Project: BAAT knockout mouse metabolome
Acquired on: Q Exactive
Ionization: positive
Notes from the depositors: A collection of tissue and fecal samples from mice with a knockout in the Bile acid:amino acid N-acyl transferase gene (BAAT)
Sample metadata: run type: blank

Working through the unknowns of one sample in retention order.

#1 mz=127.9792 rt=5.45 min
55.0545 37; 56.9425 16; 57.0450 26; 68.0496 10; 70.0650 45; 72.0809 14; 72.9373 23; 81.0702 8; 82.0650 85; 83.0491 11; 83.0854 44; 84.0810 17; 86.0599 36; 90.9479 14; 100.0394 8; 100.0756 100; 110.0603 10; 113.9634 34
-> Unassigned.

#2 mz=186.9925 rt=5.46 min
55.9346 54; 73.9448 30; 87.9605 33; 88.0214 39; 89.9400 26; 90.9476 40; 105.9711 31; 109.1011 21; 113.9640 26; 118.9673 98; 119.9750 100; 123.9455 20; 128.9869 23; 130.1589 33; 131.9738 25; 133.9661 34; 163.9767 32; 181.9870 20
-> Likely inorganic or metal-containing ion.

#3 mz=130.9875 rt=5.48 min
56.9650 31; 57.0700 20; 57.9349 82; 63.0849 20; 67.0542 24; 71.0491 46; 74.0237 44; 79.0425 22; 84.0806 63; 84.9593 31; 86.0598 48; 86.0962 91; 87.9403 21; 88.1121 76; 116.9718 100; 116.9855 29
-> No annotation.
